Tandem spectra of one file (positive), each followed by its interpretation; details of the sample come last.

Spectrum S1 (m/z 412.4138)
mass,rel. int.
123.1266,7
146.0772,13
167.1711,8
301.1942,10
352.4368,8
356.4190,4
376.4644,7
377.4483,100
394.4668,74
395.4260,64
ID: Tentative composition C26H54NO2+. This scan alone may not settle the call. Some main peaks are unassigned, so the spectrum may be mixed. Observed at 2952 s.

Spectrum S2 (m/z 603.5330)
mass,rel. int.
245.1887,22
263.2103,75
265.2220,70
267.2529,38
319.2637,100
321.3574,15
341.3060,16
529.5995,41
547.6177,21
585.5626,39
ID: Tentative composition C39H71O4+. Observed at 3133 s.

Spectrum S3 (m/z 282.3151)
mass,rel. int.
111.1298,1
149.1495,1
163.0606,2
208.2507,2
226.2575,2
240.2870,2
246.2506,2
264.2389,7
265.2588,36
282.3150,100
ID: Tentative composition C19H40N+. This scan alone may not settle the call. Observed at 2949 s.

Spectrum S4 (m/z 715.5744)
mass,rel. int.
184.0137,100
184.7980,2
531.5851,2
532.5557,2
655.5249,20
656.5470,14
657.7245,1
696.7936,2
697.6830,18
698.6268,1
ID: Formula candidates: C40H80N2O6P+, score 0.09. Observed at 3073 s.

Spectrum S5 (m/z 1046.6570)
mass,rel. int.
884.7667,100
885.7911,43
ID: Composition C52H97NNaO18+; not identified further. This scan alone may not settle the call. Observed at 3061 s.

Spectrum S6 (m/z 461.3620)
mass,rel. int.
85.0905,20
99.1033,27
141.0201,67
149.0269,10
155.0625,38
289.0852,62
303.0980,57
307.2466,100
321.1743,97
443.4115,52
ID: Composition C29H49O4+; not identified further. This scan alone may not settle the call. Some main peaks are unassigned, so the spectrum may be mixed. Observed at 2982 s.

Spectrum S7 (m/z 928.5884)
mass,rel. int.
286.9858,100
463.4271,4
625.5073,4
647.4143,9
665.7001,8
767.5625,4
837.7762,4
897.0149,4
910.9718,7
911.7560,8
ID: Tentative composition C49H87NO13P+. This scan alone may not settle the call. Observed at 2936 s.

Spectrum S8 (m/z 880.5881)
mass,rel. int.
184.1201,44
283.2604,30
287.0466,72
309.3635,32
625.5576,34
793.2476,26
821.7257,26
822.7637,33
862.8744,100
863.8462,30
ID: Tentative composition C45H87NO13P+. Some main peaks are unassigned, so the spectrum may be mixed. Observed at 3076 s.

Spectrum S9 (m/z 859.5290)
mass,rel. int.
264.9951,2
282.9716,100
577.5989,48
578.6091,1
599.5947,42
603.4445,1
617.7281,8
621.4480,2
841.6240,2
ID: Tentative composition C43H81NaO13P+. This scan alone may not settle the call. Observed at 3041 s.

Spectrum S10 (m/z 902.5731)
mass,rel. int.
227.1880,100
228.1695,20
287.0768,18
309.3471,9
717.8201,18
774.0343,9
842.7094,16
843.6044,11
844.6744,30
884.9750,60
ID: Tentative composition C47H85NO13P+. This ion alone may not settle the call. Observed at 2944 s.

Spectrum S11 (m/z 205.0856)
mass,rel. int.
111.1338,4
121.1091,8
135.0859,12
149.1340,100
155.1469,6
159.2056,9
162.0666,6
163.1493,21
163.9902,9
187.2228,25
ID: Composition C12H13O3+; not identified further. This scan alone may not settle the call. Some main peaks are unassigned, so the spectrum may be mixed. Observed at 3035 s.

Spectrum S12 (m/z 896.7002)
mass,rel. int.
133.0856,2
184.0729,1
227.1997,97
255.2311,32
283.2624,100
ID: [M+NH4]+ of C48H94O13; a weak lead is CCCCCCCCCCCCCCCC(=O)OCCOCCOCCOCCOCCOCCOCCOCCOCCOCCOC(=O)CCCCCCCCCCC or something close to it. Likely class: Glycerolipids. Observed at 3079 s.
Possible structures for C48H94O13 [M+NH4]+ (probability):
0.35 CCCCCCCCCCCCCCCC(=O)OCCOCCOCCOCCOCCOCCOCCOCCOCCOCCOC(=O)CCCCCCCCCCC
0.65 something else

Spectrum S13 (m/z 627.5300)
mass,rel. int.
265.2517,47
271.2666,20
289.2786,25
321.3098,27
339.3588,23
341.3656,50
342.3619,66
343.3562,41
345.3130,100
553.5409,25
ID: Tentative composition C41H71O4+. This scan alone may not settle the call. Observed at 2993 s.

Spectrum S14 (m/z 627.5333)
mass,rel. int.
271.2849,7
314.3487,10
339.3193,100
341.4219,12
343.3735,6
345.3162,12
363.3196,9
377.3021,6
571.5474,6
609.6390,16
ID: Tentative composition C41H71O4+. Some main peaks are unassigned, so the spectrum may be mixed. Observed at 3069 s.

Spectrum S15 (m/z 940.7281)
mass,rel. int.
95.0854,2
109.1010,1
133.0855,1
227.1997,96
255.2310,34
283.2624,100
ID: [M+NH4]+ of C50H98O14; a weak lead is CCCCCCCCCCCCCCCC(=O)OCCOCCOCCOCCOCCOCCOCCOCCOCCOCCOCCOC(=O)CCCCCCCCCCC or something close to it. Likely class: Glycerolipids. Observed at 3033 s.
Possible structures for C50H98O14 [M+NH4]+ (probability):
0.37 CCCCCCCCCCCCCCCC(=O)OCCOCCOCCOCCOCCOCCOCCOCCOCCOCCOCCOC(=O)CCCCCCCCCCC
0.63 something else

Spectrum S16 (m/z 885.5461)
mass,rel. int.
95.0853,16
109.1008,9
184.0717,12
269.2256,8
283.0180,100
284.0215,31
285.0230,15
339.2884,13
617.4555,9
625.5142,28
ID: Tentative composition C47H82O13P+. Observed at 2944 s.

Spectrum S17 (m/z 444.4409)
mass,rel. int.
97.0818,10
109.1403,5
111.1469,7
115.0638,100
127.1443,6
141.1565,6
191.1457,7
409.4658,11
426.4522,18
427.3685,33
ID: Tentative composition C27H58NO3+. This scan alone may not settle the call. Observed at 3040 s.

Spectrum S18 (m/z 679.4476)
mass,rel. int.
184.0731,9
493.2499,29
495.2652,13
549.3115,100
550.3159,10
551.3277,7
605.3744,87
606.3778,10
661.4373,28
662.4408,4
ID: Formula candidates: C44H59N2O4+, score 0.12. Precursor loses H2O to 661.4373. Observed at 3104 s.

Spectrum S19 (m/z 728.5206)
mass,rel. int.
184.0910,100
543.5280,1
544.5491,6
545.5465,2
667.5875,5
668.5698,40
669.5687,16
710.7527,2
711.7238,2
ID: Tentative composition C40H75NO8P+. This scan alone may not settle the call. Some main peaks are unassigned, so the spectrum may be mixed. Observed at 2991 s.

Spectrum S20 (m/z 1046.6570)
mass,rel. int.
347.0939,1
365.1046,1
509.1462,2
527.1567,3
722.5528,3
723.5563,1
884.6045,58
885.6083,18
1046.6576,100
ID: [M+Na]+ of C52H97NO18; a weak lead is iGb3Cer d18:1/16:0, CCCCCCCCCCCCCC=CC(O)C(COC1OC(CO)C(OC2OC(CO)C(O)C(OC3OC(CO)C(O)C(O)C3O)C2O)C(O)C1O)NC(=O)CCCCCCCCCCCCCCC or something close to it. Likely class: Sphingolipids. Observed at 3060 s.
Possible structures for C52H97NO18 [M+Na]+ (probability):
0.07 iGb3Cer d18:1/16:0, CCCCCCCCCCCCCC=CC(O)C(COC1OC(CO)C(OC2OC(CO)C(O)C(OC3OC(CO)C(O)C(O)C3O)C2O)C(O)C1O)NC(=O)CCCCCCCCCCCCCCC
0.07 CCCCCCCCCCCCCC=CC(O)C(COC1OC(CO)C(OC2OC(CO)C(OC3OC(CO)C(O)C(O)C3O)C(O)C2O)C(O)C1O)NC(=O)CCCCCCCCCCCCCCC
0.04 CCCCCCCCCCCCC=CC(O)C(COC1OC(CO)C(OC2OC(CO)C(OC3OC(CO)C(O)C(O)C3O)C(O)C2O)C(O)C1O)NC(=O)CCCCCCCCCCCCCCCC
0.03 CCCCCCCCCCCCCCC=CC(O)C(COC1OC(CO)C(OC2OC(CO)C(OC3OC(CO)C(O)C(O)C3O)C(O)C2O)C(O)C1O)NC(=O)CCCCCCCCCCCCCC
0.79 something else

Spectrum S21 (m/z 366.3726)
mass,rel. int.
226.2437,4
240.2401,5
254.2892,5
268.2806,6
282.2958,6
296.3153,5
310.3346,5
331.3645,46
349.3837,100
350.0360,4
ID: Composition C24H48NO+; not identified further. This scan alone may not settle the call. Some main peaks are unassigned, so the spectrum may be mixed. Observed at 2940 s.

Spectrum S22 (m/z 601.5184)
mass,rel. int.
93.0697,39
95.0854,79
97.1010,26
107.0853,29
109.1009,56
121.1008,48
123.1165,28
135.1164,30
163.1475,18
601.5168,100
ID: C39H69O4+; most likely C39H70O5 as [M+H-H2O]+. No structure assigned. Observed at 2994 s.

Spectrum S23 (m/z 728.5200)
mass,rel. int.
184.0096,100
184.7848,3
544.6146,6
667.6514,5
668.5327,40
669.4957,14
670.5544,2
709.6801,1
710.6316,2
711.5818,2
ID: Tentative composition C40H75NO8P+. This scan alone may not settle the call. Observed at 3058 s.

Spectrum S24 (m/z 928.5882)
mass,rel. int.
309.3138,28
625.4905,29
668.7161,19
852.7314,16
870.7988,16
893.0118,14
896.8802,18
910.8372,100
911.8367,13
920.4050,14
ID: Tentative composition C49H87NO13P+. Some main peaks are unassigned, so the spectrum may be mixed. Observed at 3082 s.

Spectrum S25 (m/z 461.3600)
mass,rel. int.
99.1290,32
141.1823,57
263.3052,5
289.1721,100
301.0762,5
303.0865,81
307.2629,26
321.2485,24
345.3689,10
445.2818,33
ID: Tentative composition C29H49O4+. This scan alone may not settle the call. Some main peaks are unassigned, so the spectrum may be mixed. Observed at 3113 s.

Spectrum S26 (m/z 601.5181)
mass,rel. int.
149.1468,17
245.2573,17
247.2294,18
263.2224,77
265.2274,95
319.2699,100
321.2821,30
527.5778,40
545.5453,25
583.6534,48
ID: Composition C39H69O4+; not identified further. This scan alone may not settle the call. Observed at 2929 s.

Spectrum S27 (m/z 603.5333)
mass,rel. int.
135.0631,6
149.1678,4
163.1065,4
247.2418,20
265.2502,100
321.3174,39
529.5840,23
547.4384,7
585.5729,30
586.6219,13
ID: Tentative composition C39H71O4+. Observed at 3072 s.

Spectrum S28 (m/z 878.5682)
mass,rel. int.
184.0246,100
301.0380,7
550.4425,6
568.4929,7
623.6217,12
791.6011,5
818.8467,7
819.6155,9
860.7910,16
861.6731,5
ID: Tentatively the lipid PC 44:12 (C52H80NO8P, [M+H]+). Observed at 3054 s.

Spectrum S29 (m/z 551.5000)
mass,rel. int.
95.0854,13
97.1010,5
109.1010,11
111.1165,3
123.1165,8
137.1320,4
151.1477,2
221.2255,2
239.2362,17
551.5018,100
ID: Composition C35H67O4+; not identified further. Likely class: Glycerolipids. Observed at 3000 s.

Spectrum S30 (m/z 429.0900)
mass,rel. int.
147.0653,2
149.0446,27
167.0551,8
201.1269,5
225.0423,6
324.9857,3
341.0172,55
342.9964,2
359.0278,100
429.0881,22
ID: Likely siloxane background ion. Observed at 3088 s.

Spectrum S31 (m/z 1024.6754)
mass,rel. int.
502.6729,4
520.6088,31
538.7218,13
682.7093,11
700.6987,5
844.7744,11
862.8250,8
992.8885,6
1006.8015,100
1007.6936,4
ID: Composition C52H98NO18+; not identified further. This ion alone may not settle the call. Some main peaks are unassigned, so the spectrum may be mixed. Observed at 3057 s.

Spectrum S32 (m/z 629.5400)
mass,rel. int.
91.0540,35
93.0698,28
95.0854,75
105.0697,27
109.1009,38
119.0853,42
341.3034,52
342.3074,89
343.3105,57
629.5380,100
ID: Tentative composition C41H71O4+. What was isolated is the M+2 isotope of that ion. Observed at 3112 s.

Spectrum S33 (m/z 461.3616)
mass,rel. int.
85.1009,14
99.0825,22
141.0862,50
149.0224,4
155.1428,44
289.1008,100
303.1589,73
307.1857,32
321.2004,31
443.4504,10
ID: Composition C29H49O4+; not identified further. This scan alone may not settle the call. Some main peaks are unassigned, so the spectrum may be mixed. Observed at 3045 s.

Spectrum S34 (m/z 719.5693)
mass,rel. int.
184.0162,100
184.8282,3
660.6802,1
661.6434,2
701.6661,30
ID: C39H80N2O7P+; most likely C39H79N2O7P as [M+H]+. No structure assigned. This scan alone may not settle the call. Observed at 3029 s.

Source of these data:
Sample origin: Homo sapiens
Acquired on: LTQ Orbitrap Velos
Preparation in this study: MPLEx chloroform/methanol extraction of cells, lipid (organic) phase dried; LC-MS/MS lipidomics in positive mode on a C18 HSS T3 column, LTQ Orbitrap Velos.
Study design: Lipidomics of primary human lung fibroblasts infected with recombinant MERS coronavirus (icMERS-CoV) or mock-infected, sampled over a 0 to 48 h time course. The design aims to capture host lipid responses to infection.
Sample: material: primary lung fibroblasts; method: lipidomics LC-MS/MS, HSST3 column, positive mode; treatment: icMERS-CoV infection; time: 24 h
Project: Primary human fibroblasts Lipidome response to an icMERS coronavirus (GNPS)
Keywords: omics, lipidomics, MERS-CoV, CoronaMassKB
